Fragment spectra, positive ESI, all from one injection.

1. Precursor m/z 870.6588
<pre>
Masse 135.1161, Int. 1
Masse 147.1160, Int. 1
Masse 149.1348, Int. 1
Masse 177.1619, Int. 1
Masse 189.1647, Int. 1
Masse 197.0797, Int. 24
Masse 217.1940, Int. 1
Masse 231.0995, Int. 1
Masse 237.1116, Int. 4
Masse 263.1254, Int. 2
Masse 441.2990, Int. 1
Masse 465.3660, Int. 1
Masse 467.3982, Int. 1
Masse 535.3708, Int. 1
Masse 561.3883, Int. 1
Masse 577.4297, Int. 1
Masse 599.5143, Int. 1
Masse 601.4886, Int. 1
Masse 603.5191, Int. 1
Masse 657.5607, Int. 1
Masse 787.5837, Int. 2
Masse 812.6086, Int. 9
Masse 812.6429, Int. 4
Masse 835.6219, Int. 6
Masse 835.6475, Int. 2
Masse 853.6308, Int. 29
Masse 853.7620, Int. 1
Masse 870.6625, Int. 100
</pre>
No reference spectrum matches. No formula scored well. Precursor loses NH3 to 853.6308, H2O + NH3 to 835.6219. tR 7.4 min.

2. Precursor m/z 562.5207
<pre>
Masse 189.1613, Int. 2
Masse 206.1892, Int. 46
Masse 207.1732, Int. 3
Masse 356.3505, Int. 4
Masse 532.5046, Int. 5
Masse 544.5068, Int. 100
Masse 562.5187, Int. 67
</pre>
A weak lead: Cer 36:3;O2, C36H67NO3, [M+H]+. (p = 0.56). tR 7.0 min.
Peak formulas, by exact mass: 562.5187: C36H68NO3+ precursor | 544.5068: C36H66NO2+ loss of H2O | 532.5046: C35H66NO2+ loss of CH2O | 206.1892: C14H24N+

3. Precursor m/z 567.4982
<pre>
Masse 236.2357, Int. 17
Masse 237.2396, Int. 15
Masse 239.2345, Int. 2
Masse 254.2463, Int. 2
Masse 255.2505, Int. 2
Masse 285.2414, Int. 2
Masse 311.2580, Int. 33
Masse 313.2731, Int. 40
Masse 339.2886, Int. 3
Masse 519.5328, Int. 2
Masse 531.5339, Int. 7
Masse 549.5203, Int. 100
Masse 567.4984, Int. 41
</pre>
Composition C35H67O5+; not identified further. Much of the strong signal is not assigned to this ion. tR 7.4 min.

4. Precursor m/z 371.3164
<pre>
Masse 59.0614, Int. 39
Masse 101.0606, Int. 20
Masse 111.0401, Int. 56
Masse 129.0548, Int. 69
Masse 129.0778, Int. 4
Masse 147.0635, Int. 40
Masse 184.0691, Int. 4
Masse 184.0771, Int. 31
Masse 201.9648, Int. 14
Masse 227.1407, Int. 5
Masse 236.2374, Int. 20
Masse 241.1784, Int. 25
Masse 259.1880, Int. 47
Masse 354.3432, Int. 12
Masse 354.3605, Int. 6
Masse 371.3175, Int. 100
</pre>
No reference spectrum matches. No formula scored well. Fragments with one fitting formula: 129.0548 C6H9O3+, 101.0606 C5H9O2+. tR 7.4 min.

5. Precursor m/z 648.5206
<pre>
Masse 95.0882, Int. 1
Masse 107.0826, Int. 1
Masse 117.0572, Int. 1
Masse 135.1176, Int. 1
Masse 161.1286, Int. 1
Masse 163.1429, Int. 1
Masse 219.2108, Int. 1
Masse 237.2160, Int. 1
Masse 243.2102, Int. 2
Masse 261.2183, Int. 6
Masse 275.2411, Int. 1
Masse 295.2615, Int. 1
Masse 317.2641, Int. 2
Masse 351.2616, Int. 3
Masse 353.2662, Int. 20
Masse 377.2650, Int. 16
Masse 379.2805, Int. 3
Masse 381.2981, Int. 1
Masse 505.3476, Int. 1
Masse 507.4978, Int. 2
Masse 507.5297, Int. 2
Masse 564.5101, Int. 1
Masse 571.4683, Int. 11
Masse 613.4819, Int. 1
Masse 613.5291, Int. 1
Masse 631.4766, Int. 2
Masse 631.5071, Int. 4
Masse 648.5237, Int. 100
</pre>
Tentative composition C39H70NO6+. (p = 0.86). tR 7.3 min.
Peak formulas, by exact mass: 648.5237: C39H70NO6+ precursor | 613.4819: C39H65O5+ loss of H2O + NH3 | 571.4683: C37H63O4+ loss of C2H7NO2 | 353.2662: C21H37O4+ | 295.2615: C19H35O2+ | 243.2102: C18H27+ | 135.1176: C10H15+

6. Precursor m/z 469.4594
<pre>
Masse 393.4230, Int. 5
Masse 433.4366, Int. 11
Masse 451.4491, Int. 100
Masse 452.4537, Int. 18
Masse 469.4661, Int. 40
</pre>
Tentative composition C30H61O3+. (p = 0.50). tR 7.3 min.
Candidates for C30H60O3 [M+H]+, with the chance of each: 2,4,6-tri(nonyl)-1,3,5-trioxane, CCCCCCCCCC1OC(CCCCCCCCC)OC(CCCCCCCCC)O1 38% | none of these 62%
Peak formulas, by exact mass: 469.4661: C30H61O3+ precursor | 451.4491: C30H59O2+ loss of H2O | 433.4366: C30H57O+ loss of 2 H2O

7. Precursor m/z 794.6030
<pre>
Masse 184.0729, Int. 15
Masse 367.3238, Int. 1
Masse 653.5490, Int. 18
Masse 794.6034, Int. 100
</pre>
A weak lead: PC O-38:5, C46H84NO7P, [M+H]+. (p = 0.50). tR 7.1 min.
Peak formulas, by exact mass: 794.6034: C46H85NO7P+ precursor | 184.0729: C5H15NO4P+

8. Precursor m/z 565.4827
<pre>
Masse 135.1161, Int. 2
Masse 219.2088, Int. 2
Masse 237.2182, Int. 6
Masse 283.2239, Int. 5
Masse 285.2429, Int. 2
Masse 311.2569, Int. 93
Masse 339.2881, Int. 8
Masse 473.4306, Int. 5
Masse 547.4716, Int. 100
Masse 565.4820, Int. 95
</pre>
Tentative composition C35H65O5+. tR 7.0 min.
Peak formulas, by exact mass: 565.4820: C35H65O5+ precursor | 547.4716: C35H63O4+ loss of H2O | 339.2881: C21H39O3+ | 311.2569: C19H35O3+

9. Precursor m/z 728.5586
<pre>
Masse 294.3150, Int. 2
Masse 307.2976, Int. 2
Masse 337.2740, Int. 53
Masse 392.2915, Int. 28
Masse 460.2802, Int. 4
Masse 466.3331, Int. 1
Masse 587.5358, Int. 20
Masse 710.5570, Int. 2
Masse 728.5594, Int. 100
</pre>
A weak lead: PE O-36:3, C41H78NO7P, [M+H]+. (p = 0.52). tR 7.4 min.
Peak formulas, by exact mass: 728.5594: C41H79NO7P+ precursor | 587.5358: C39H71O3+ | 460.2802: C23H43NO6P+ | 337.2740: C21H37O3+ | 307.2976: C21H39O+

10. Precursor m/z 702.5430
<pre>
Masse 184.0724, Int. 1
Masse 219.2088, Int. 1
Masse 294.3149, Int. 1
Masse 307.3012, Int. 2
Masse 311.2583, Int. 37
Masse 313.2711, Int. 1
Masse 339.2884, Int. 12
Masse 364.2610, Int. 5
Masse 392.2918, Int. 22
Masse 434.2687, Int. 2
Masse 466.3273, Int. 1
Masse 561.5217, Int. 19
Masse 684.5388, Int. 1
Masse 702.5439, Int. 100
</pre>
A weak lead: PE O-34:2, C39H76NO7P, [M+H]+. (p = 0.51). tR 7.3 min.
Peak formulas, by exact mass: 702.5439: C39H77NO7P+ precursor | 561.5217: C37H69O3+ | 434.2687: C21H41NO6P+ | 392.2918: C20H43NO4P+ | 339.2884: C21H39O3+ | 311.2583: C19H35O3+

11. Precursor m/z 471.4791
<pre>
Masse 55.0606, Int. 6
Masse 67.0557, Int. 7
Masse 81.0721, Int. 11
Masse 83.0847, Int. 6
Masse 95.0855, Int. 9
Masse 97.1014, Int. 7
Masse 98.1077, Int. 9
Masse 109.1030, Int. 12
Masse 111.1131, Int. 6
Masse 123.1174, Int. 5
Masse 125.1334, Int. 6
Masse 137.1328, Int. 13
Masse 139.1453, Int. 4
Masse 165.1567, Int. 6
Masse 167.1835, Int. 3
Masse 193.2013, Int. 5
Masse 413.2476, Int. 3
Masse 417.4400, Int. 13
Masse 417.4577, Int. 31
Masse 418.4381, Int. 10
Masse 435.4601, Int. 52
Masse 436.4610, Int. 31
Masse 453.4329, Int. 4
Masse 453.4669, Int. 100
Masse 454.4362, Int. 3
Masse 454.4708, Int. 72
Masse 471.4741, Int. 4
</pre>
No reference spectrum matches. No formula scored well. Precursor loses H2O to 453.4669. Fragments with one fitting formula: 137.1328 C10H17+, 97.1014 C7H13+, 95.0855 C7H11+, 83.0847 C6H11+. tR 7.4 min.

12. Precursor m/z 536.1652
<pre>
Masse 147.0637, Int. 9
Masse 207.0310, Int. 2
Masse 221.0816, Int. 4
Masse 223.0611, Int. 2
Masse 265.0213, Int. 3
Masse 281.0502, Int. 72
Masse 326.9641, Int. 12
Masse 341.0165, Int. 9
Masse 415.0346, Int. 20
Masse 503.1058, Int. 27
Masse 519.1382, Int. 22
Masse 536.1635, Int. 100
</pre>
Likely siloxane background ion. (p = 0.95). tR 6.9 min.

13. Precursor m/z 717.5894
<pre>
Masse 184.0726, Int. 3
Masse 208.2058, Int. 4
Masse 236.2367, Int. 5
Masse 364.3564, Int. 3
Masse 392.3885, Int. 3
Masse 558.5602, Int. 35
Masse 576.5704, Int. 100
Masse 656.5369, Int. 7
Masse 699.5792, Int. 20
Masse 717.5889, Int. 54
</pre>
Likely the lipid PE-Cer 38:1;O2 (C40H81N2O6P, [M+H]+). (p = 0.80). tR 7.4 min.
Peak formulas, by exact mass: 717.5889: C40H82N2O6P+ precursor | 699.5792: C40H80N2O5P+ loss of H2O | 656.5369: C38H75NO5P+ loss of C2H7NO | 576.5704: C38H74NO2+ | 558.5602: C38H72NO+ | 236.2367: C16H30N+

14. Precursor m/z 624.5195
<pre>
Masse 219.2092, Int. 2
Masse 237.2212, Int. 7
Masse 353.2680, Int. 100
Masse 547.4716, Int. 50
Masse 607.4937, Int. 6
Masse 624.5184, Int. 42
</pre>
Tentative composition C37H70NO6+. tR 7.4 min.
Peak formulas, by exact mass: 624.5184: C37H70NO6+ precursor | 607.4937: C37H67O6+ loss of NH3 | 547.4716: C35H63O4+ loss of C2H7NO2 | 353.2680: C21H37O4+ | 237.2212: C16H29O+

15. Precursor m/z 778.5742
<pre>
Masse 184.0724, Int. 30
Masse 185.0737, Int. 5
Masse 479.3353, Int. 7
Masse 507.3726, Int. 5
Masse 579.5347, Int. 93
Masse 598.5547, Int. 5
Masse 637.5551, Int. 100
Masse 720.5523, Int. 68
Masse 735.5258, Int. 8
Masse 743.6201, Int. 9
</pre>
Tentative composition C45H81NO7P+. Likely class: Glycerophospholipids. (p = 0.72). tR 7.4 min.
Peak formulas, by exact mass: 735.5258: C43H76O7P+ loss of C2H5N | 637.5551: C43H73O3+ | 598.5547: C40H72NO2+ | 579.5347: C37H71O4+ | 184.0724: C5H15NO4P+

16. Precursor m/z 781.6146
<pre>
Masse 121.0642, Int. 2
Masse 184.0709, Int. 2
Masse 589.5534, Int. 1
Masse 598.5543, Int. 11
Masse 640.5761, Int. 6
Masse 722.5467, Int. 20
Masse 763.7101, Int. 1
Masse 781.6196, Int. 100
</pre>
Ion C43H87N2NaO6P+, likely [M+Na]+ of C43H87N2O6P; structure open. Likely class: Sphingolipids. (p = 0.90). tR 7.4 min.
Peak formulas, by exact mass: 781.6196: C43H87N2NaO6P+ precursor | 722.5467: C40H78NNaO6P+ loss of C3H9N | 121.0642: C8H9O+

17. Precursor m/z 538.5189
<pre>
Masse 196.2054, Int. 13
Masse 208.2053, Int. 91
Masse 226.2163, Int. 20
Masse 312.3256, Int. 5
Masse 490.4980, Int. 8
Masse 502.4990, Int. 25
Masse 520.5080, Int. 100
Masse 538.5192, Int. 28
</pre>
A weak lead: Cer 34:1;O2, C34H67NO3, [M+H]+. (p = 0.67). tR 6.9 min.
Peak formulas, by exact mass: 538.5192: C34H68NO3+ precursor | 520.5080: C34H66NO2+ loss of H2O | 502.4990: C34H64NO+ loss of 2 H2O | 490.4980: C33H64NO+ loss of CH4O2 | 312.3256: C20H42NO+ | 226.2163: C14H28NO+ | 208.2053: C14H26N+ | 196.2054: C13H26N+

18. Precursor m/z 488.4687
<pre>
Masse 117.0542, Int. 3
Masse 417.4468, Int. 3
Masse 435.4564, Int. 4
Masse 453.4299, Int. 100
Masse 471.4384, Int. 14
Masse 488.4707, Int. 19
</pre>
Tentative composition C29H62NO4+. tR 7.3 min.
Peak formulas, by exact mass: 488.4707: C29H62NO4+ precursor | 471.4384: C29H59O4+ loss of NH3 | 453.4299: C29H57O3+ loss of H2O + NH3

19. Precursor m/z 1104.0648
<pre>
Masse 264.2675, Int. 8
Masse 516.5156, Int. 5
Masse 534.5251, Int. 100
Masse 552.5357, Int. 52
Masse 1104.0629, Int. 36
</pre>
Tentative composition C70H139N2O6+. Much of the strong signal is not assigned to this ion. tR 7.2 min.

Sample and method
Organism: Aedes albopictus
Method: QTOF positive mode
Treatment: short day photoperiod (8h light:16h dark), diapause
Time: 11 days post-oviposition
Material: eggs
Data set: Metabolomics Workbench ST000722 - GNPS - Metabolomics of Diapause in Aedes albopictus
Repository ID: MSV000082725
